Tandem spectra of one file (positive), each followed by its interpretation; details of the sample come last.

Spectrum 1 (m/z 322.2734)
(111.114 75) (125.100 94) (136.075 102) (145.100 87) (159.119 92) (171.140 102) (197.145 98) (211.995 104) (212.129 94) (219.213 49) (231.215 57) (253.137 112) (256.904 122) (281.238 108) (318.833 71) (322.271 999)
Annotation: Best ion formula, uncertain: C20H36NO2+. Observed at 6.9 min.

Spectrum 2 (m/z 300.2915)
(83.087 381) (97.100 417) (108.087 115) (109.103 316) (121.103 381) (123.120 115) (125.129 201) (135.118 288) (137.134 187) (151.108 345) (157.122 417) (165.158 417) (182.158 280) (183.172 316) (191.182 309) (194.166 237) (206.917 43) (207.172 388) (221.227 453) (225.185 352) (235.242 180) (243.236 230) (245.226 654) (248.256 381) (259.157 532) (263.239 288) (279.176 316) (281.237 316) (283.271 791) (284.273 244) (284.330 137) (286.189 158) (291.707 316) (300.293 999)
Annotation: Best ion formula, uncertain: C18H38NO2+. Much of the strong signal is not assigned to this ion. Observed at 6.9 min.

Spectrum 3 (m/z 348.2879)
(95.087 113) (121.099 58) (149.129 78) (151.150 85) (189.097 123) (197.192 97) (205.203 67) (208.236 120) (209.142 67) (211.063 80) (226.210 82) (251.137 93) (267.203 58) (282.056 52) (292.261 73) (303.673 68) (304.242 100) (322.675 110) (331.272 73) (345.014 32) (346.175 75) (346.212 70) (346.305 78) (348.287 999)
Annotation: Best ion formula, uncertain: C22H38NO2+. This scan alone may not settle the call. Observed at 7.1 min.

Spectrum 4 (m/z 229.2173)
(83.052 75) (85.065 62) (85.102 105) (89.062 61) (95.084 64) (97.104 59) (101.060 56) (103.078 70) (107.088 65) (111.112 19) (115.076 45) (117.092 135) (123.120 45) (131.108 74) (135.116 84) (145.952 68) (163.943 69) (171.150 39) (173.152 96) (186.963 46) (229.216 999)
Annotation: Best ion formula, uncertain: C14H29O2+. Observed at 7.1 min.
Fragment ions: 85.065 C5H9O+ | 85.102 C6H13+ | 95.084 C7H11+ | 101.060 C5H9O2+ | 115.076 C6H11O2+ | 117.092 C6H13O2+ | 131.108 C7H15O2+ loss of C7H14 | 173.152 C10H21O2+ loss of C4H8 | 229.216 C14H29O2+ precursor

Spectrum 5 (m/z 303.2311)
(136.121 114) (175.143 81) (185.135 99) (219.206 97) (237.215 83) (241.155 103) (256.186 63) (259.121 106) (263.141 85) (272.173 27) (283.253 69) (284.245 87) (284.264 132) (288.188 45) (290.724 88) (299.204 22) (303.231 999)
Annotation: Best ion formula, uncertain: C18H32NaO2+. Another ion of the same compound would help confirm this. Observed at 7.5 min.

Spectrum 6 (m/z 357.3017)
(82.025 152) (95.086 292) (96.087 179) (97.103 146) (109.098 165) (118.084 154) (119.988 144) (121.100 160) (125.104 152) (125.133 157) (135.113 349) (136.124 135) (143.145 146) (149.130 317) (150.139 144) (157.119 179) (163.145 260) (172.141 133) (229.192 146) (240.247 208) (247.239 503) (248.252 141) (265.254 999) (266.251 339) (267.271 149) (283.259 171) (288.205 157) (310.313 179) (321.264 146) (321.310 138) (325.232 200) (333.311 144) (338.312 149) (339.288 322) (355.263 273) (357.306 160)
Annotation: Composition C21H41O4+; not identified further. Much of the strong signal is not assigned to this ion. Observed at 7.5 min.

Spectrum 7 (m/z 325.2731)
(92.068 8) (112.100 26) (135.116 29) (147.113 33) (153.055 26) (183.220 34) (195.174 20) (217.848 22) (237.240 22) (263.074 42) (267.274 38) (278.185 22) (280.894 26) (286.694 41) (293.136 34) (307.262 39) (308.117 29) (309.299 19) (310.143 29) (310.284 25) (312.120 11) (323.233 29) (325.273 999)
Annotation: Composition C18H38NaO3+; not identified further. Another ion of the same compound would help confirm this. Observed at 7.6 min.

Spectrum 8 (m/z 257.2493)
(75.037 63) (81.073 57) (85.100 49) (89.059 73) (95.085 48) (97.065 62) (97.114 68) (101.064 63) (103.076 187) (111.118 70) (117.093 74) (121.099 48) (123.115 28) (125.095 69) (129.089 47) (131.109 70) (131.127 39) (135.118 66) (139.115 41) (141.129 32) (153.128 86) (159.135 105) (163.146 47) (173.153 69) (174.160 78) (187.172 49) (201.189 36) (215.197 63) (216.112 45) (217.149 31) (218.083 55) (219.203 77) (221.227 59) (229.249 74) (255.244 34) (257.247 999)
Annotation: Best ion formula, uncertain: C16H33O2+. Observed at 7.8 min.

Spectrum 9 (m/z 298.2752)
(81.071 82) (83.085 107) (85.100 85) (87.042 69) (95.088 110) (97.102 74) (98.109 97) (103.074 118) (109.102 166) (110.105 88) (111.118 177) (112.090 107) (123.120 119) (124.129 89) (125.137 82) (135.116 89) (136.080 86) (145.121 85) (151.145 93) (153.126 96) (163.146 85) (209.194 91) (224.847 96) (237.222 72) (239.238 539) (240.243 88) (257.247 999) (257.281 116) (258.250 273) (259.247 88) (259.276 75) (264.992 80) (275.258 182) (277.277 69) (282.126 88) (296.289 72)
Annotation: Best ion formula, uncertain: C18H36NO2+. Observed at 7.8 min.
Fragment ions: 81.071 C6H9+ | 83.085 C6H11+ | 85.100 C6H13+ | 87.042 C4H7O2+ | 97.102 C7H13+ | 103.074 C5H11O2+ | 109.102 C8H13+ | 111.118 C8H15+ | 135.116 C10H15+ | 145.121 C8H17O2+ | 153.126 C10H17O+ | 163.146 C12H19+ | 237.222 C16H29O+ loss of C2H7NO | 239.238 C16H31O+ loss of C2H5NO | 257.247 C16H33O2+ loss of C2H3N

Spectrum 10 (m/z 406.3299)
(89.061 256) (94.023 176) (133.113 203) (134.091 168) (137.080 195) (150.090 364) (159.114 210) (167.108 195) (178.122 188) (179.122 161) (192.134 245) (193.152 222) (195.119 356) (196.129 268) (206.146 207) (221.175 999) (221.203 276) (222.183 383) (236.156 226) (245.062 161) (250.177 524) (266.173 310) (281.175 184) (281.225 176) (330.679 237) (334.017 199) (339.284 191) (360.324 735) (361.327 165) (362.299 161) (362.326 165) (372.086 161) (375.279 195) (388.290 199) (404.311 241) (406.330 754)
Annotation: Best ion formula, uncertain: C25H44NO3+. This scan alone may not settle the call. Observed at 7.9 min.

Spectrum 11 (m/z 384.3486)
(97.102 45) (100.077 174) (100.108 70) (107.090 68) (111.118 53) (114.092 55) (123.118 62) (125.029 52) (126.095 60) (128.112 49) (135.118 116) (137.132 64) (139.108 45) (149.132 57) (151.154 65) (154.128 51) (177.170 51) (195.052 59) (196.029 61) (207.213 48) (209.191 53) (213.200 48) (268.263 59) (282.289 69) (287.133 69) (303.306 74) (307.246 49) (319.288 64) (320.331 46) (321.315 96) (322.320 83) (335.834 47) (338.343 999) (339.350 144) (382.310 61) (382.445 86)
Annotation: Best ion formula, uncertain: C23H46NO3+. Observed at 8.1 min.
Fragment ions: 97.102 C7H13+ | 100.077 C5H10NO+ | 111.118 C8H15+ | 114.092 C6H12NO+ | 123.118 C9H15+ | 135.118 C10H15+ | 137.132 C10H17+ | 149.132 C11H17+ | 207.213 C15H27+ | 209.191 C14H25O+ | 268.263 C17H34NO+ | 303.306 C22H39+ loss of CH7NO3 | 320.331 C22H42N+ loss of CH2O2 + H2O | 321.315 C22H41O+ loss of CH5NO2 | 338.343 C22H44NO+ loss of CH2O2

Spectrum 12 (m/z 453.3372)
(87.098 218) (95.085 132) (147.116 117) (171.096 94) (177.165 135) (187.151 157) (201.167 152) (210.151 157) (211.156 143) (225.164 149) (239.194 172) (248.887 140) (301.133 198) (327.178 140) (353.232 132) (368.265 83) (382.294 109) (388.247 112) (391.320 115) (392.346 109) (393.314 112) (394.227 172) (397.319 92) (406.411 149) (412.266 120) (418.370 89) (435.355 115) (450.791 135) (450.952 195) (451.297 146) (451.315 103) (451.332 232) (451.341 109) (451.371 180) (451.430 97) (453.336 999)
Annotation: Best ion formula, uncertain: C30H45O3+. Much of the strong signal is not assigned to this ion. Observed at 8.2 min.

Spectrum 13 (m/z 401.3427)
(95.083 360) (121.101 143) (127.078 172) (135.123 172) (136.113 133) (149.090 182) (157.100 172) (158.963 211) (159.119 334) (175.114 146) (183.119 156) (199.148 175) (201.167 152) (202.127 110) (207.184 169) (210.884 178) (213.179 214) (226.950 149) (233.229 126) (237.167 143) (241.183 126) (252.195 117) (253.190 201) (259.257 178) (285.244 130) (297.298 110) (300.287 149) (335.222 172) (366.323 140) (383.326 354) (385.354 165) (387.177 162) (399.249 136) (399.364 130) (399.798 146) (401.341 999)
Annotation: Best ion formula, uncertain: C27H45O2+. Much of the strong signal is not assigned to this ion. Observed at 8.5 min.

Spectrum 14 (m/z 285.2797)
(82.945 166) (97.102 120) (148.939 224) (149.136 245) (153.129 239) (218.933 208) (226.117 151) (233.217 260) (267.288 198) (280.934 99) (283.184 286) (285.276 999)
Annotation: Best ion formula, uncertain: C18H37O2+. This scan alone may not settle the call. Observed at 8.5 min.

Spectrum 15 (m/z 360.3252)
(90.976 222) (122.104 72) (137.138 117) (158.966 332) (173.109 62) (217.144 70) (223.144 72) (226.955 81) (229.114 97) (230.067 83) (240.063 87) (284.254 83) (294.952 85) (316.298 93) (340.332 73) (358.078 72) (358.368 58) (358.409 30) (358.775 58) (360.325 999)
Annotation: Best ion formula, uncertain: C22H43NNaO+. Another ion of the same compound would help confirm this. Observed at 8.8 min.

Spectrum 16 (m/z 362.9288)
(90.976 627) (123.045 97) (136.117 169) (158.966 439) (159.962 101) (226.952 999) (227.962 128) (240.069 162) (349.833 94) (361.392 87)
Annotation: Reads as salt cluster ion (C2H9O10SNa6+). Observed at 9.0 min.

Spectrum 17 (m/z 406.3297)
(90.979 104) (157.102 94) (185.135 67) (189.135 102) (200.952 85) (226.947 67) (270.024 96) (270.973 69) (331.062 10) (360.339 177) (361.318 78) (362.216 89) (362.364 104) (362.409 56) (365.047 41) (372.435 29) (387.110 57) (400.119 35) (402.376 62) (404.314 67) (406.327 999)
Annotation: Best ion formula, uncertain: C23H45NNaO3+. Another ion of the same compound would help confirm this. Observed at 9.2 min.

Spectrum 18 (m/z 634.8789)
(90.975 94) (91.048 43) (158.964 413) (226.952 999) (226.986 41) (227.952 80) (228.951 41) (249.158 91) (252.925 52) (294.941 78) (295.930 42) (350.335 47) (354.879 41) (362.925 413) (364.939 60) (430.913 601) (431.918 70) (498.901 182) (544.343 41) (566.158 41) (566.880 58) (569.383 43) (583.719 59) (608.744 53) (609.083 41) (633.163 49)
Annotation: Likely inorganic or metal-containing ion. Observed at 9.9 min.

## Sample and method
Organism or sample type: Homo sapiens
MS platform: maXis
Time: 4 months after first collection (Time2)
Material: phone surface swab
Method: maXis Impact, ESI positive
Extract: ethanol-water (1:1)
Title: Trace detection 10 volunteers 4 months later Time2
Repository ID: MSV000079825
